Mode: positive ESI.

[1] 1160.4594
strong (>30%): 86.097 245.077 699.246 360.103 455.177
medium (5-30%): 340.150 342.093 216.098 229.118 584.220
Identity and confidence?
Small ions: 86.097 C5H12N+. tR 134 s.

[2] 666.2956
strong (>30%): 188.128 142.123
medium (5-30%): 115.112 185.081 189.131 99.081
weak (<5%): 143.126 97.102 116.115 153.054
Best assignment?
Small ions: 142.123 C8H16NO+, 115.112 C7H15O+, 99.081 C6H11O+. tR 100 s.

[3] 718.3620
strong (>30%): 167.081 [C8H11N2O2+] 266.150 [C13H20N3O3+] 185.092 [C8H13N2O3+] 482.224 284.160 [C13H22N3O4+]
medium (5-30%): 502.288 157.097 [C7H13N2O2+] 365.145 464.213 500.235
Which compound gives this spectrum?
Ion C30H52N7O13+, likely [M+H]+ of C30H51N7O13; structure open. (p = 0.74). tR 114 s.

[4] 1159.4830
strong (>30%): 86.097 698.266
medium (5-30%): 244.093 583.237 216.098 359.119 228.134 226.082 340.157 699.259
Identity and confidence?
Small ions: 86.097 C5H12N+. tR 129 s.

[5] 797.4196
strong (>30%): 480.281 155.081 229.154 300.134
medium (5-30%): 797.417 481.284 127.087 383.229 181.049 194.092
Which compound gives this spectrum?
Small ions: 155.081 C7H11N2O2+, 127.087 C6H11N2O+. tR 156 s.

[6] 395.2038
strong (>30%): 395.204 [precursor]
weak (<5%): 125.096 251.125 [C12H20NaO4+] 107.086 [C8H11+] 109.065 [C7H9O+] 153.091 [C9H13O2+] 377.194 [C19H30NaO6+ (loss of H2O)] 93.070 [C7H9+] 123.081 379.213
What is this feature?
Ion C19H32NaO7+, likely [M+Na]+ of C19H32O7; structure open. (p = 0.78). tR 164 s.

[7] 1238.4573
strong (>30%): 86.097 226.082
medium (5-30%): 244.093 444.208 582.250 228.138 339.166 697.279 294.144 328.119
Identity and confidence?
Small ions: 86.097 C5H12N+. tR 120 s.

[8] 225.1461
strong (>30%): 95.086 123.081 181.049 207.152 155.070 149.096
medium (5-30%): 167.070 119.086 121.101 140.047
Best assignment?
Small ions: 149.096 C10H13O+. tR 121 s.

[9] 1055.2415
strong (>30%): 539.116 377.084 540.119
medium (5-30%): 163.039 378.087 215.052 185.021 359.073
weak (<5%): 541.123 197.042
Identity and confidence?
Ion formula C50H48NaO24+; adduct and structure open. Some main peaks are unassigned, so the spectrum may be mixed. tR 167 s.

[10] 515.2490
strong (>30%): 163.039 [C9H7O3+]
medium (5-30%): 191.143 [C13H19O+] 133.101 137.096 [C9H13O+] 145.028 [C9H5O2+] 127.041 151.039 [C8H7O3+] 192.146 107.086 [C8H11+]
weak (<5%): 135.044 [C8H7O2+]
Annotation?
Tentative composition C25H39O11+. This scan alone may not settle the call. (p = 0.89). tR 180 s.

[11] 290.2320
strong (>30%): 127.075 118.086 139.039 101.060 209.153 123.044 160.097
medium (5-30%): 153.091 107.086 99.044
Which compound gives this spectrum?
Small ions: 160.097 C7H14NO3+, 118.086 C5H12NO2+, 101.060 C5H9O2+. tR 132 s.

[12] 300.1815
strong (>30%): 265.148 183.102 [C10H15O3+] 223.136 99.045 [C5H7O2+] 247.133 [C15H19O3+ (loss of 2 H2O + NH3)] 93.071 283.153 [C15H23O5+ (loss of NH3)] 101.061 107.049 [C7H7O+] 205.122 [C13H17O2+ (loss of C2H9NO3)]
Best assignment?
Ion C15H26NO5+, likely [M+NH4]+ of C15H22O5; structure open. (p = 0.95). tR 187 s.

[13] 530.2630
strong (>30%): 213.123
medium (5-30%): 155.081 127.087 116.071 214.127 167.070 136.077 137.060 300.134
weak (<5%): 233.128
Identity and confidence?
Small ions: 155.081 C7H11N2O2+, 127.087 C6H11N2O+, 116.071 C5H10NO2+. tR 104 s.

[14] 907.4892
strong (>30%): 355.161 227.102 [C10H15N2O4+] 208.108 [C10H14N3O2+] 199.108 [C9H15N2O3+] 583.309
medium (5-30%): 244.129 [C10H18N3O4+] 229.155 [C11H21N2O3+] 308.166 [C20H22NO2+] 209.092 [C10H13N2O3+] 262.155 [C14H20N3O2+]
What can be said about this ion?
Ion C41H67N10O13+, likely [M+H]+ of C41H66N10O13; structure open. (p = 0.82). tR 135 s.

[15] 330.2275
strong (>30%): 102.092 [C5H12NO+] 330.227 [precursor] 200.103
medium (5-30%): 123.117 [C9H15+] 116.071 [C5H10NO2+] 182.092 85.040 107.049 [C7H7O+] 137.071 173.128
Annotation?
Ion C17H32NO5+, likely [M+H]+ of C17H31NO5; structure open. Likely class: Fatty Acyls. This scan alone may not settle the call. (p = 0.84). tR 133 s.
Ranked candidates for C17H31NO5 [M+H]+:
- 16% CCOC(=O)CCC(=O)OC1CC(C)(C)N(CCO)C(C)(C)C1 (in silico)
- 3% CCOC(=O)CCC(=O)OC(C)N1C(C)(C)CC(O)CC1(C)C
- 81% other

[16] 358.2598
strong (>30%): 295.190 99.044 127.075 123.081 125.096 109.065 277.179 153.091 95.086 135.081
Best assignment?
Ranked ion formulas (unconfirmed): C19H36NO5+ 0.47. Small ions: 127.075 C7H11O2+, 109.065 C7H9O+, 99.044 C5H7O2+, 95.086 C7H11+. tR 171 s.

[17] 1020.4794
strong (>30%): 101.071 [C4H9N2O+] 233.128 [C13H17N2O2+] 136.076 [C8H10NO+] 389.181 244.129 [C10H18N3O4+] 261.123 [C14H17N2O3+] 226.118 [C10H16N3O3+] 84.045 [C4H6NO+] 147.076 [C5H11N2O3+] 1020.478 [precursor]
Which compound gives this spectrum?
Tentative composition C48H66N11O14+. (p = 0.56). tR 122 s.

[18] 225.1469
strong (>30%): 225.150 [precursor] 207.141 167.107 [C10H15O2+ (loss of C3H6O)] 123.081 99.044 [C5H7O2+] 109.101 [C8H13+]
medium (5-30%): 107.086 [C8H11+] 149.096 [C10H13O+ (loss of C3H8O2)] 121.101 93.070 [C7H9+]
Which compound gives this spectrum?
Ion C13H21O3+, likely [M+H]+ of C13H20O3; structure open. (p = 0.87). tR 170 s.

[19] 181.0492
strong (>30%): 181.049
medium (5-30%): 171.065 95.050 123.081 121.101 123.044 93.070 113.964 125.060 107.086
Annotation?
Ion formula C9H9O4+; adduct and structure open. May be an in-source fragment. tR 179 s.

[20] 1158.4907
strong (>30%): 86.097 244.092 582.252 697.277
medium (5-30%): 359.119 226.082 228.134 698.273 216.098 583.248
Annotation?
Small ions: 86.097 C5H12N+. tR 123 s.

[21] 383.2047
strong (>30%): 383.204 [precursor]
medium (5-30%): 365.193 [C18H30NaO6+ (loss of H2O)] 181.049 [C9H9O4+]
weak (<5%): 251.125 [C12H20NaO4+] 99.044 [C5H7O2+] 241.105 [C10H18NaO5+] 325.167 109.065 [C7H9O+] 123.044 [C7H7O2+] 140.068
Identity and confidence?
Ion C18H32NaO7+, likely [M+Na]+ of C18H32O7; structure open. (p = 0.80). tR 150 s.

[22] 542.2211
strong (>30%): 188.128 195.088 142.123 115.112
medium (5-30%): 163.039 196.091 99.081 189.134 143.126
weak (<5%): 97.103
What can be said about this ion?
Small ions: 142.123 C8H16NO+, 115.112 C7H15O+, 99.081 C6H11O+. tR 101 s.

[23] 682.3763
strong (>30%): 682.376 [precursor] 355.161 227.103 [C10H15N2O4+] 229.155 [C11H21N2O3+] 454.229 [C20H32N5O7+]
medium (5-30%): 169.134 [C9H17N2O+] 197.128 [C10H17N2O2+] 199.108 [C9H15N2O3+] 101.071 [C4H9N2O+] 244.129 [C10H18N3O4+]
Which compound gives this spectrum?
Ion C31H52N7O10+, likely [M+H]+ of C31H51N7O10; structure open. Likely class: Carboxylic acids and derivatives. (p = 0.88). tR 126 s.

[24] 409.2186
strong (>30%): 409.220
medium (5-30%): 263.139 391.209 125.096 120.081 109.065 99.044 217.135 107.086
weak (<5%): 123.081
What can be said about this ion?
Ranked ion formulas (unconfirmed): C17H33N2O9+ 0.53. If right, neutral C17H32N2O9, [M+H]+. Under C17H33N2O9+: peaks explained: 391.209 C17H31N2O8+, 263.139 C14H19N2O3+, 217.135 C13H17N2O+, 120.081 C8H10N+, 109.065 C7H9O+, 107.086 C8H11+, 99.044 C5H7O2+. Neutral losses: H2O to 391.209. tR 171 s.

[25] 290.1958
strong (>30%): 290.196 [precursor] 118.086 101.060 [C5H9O2+] 139.039 [C7H7O3+] 127.075 [C7H11O2+] 209.154 [C13H21O2+ (loss of CH7NO3)] 160.097 [C7H14NO3+]
medium (5-30%): 123.044 [C7H7O2+] 142.086 100.076
Annotation?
Tentative composition C14H28NO5+. This spectrum alone may not be enough to confirm it. (p = 0.57). tR 132 s.

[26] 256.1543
strong (>30%): 95.086 [C7H11+] 241.143 149.060 181.122 [C11H17O2+ (loss of C2H5NO2)] 221.117 [C13H17O3+ (loss of H2O + NH3)] 121.101 101.060 [C5H9O2+] 129.055 [C6H9O3+] 179.109 95.051
Best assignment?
Tentative composition C13H22NO4+. (p = 0.81). tR 178 s.

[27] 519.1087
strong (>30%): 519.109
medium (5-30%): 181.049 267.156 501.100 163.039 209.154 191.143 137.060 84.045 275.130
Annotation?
Neutral losses: H2O to 501.100. Small ions: 84.045 C4H6NO+. tR 156 s.

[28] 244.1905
strong (>30%): 86.061 [C4H8NO+] 244.190 [precursor] 143.107 [C8H15O2+] 132.029
medium (5-30%): 86.097 [C5H12N+] 86.024 [C3H4NO2+] 125.096 168.138 [C10H18NO+ (loss of C3H8O2)] 95.050 [C6H7O+] 153.091
Identity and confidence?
Ion C13H26NO3+, likely [M+H]+ of C13H25NO3; structure open. Likely class: Carboxylic acids and derivatives. (p = 0.85). tR 107 s.

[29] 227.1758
strong (>30%): 227.175 [precursor] 209.165 [C12H21N2O+ (loss of H2O)]
medium (5-30%): 167.070 191.154 [C12H19N2+ (loss of 2 H2O)] 95.061 [C5H7N2+] 181.049 210.168 155.070 96.069
weak (<5%): 182.154 [C11H20NO+ (loss of CH3NO)]
Which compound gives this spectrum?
Tentative composition C12H23N2O2+. (p = 0.83). tR 124 s.

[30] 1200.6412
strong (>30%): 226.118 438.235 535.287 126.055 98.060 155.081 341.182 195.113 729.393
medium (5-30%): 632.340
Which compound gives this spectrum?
Small ions: 126.055 C6H8NO2+, 98.060 C5H8NO+. tR 168 s.

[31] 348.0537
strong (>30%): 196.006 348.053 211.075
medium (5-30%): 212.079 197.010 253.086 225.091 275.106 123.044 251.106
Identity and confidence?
Ranked ion formulas (unconfirmed): C16H14NO6S+ 0.56. If right, neutral C16H13NO6S, [M+H]+. Under C16H14NO6S+: fragments: 253.086 C16H13O3+, 225.091 C15H13O2+, 211.075 C14H11O2+, 196.006 C8H6NO3S+, 123.044 C7H7O2+. tR 117 s.

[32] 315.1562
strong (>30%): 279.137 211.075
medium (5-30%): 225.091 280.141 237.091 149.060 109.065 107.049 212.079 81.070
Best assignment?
Small ions: 109.065 C7H9O+, 107.049 C7H7O+, 81.070 C6H9+. tR 188 s.

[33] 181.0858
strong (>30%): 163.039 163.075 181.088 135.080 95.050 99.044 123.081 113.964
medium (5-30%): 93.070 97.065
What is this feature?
Neutral losses: H2O to 163.075. Small ions: 99.044 C5H7O2+, 97.065 C6H9O+, 95.050 C6H7O+, 93.070 C7H9+. tR 117 s.

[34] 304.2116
strong (>30%): 139.039 [C7H7O3+] 137.060 [C8H9O2+]
medium (5-30%): 99.044 [C5H7O2+] 125.096 143.108 107.086 [C8H11+] 243.159 [C13H23O4+ (loss of C2H7NO)] 179.070 181.052 287.203
What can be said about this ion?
Tentative composition C15H30NO5+. This spectrum alone may not be enough to confirm it. (p = 0.54). tR 145 s.

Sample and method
Source: Homo sapiens
Instrument: Q Exactive
Material: skin swab
Study: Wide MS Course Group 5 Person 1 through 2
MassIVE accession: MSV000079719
